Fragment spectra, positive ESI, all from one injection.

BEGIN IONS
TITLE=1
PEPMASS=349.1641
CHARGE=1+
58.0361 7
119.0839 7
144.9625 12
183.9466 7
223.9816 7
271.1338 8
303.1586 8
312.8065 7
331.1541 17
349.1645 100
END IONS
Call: Best ion formula, uncertain: C19H25O6+. The call may need more than this one scan. RT 34 s.

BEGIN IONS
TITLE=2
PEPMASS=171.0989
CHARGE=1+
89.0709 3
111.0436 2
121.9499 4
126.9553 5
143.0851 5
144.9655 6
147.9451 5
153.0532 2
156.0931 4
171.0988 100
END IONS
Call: By mass alone: 111.0436 C6H7O2+. No confident formula. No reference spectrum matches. RT 37 s.

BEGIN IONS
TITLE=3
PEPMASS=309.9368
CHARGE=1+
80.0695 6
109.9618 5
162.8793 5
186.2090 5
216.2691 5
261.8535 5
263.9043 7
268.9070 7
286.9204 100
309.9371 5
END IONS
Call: Reads as inorganic or metal-containing ion. Estimated probability 0.65. RT 38 s.

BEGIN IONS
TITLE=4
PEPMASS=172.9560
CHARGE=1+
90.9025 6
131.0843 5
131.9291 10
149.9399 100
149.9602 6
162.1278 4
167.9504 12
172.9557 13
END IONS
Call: Reads as inorganic or metal-containing ion. Estimated probability 0.80. RT 200 s.

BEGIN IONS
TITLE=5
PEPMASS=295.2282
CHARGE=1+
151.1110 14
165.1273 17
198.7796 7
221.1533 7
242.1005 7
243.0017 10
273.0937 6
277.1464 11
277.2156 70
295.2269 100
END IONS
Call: By mass alone: 165.1273 C11H17O+. No confident formula. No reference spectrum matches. RT 482 s.

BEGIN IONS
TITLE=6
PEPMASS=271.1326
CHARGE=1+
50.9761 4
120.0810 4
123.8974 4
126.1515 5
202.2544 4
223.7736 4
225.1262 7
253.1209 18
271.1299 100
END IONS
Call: Neutral losses: H2O to 253.1209, CH2O2 to 225.1262. Ranked ion formulas (unconfirmed): C17H19O3+ (36% of fragment height). The first would be C17H18O3 as [M+H]+. Under C17H19O3+: fragment formulas: 253.1209 C17H17O2+, 225.1262 C16H17O+. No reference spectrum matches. RT 527 s.

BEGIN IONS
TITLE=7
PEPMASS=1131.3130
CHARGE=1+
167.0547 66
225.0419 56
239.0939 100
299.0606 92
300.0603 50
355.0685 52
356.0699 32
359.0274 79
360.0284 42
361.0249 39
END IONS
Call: Reads as siloxane background ion. Estimated probability 0.95. RT 814 s.

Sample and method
Mass spectrometer: Q Exactive
Run type: blank
Study: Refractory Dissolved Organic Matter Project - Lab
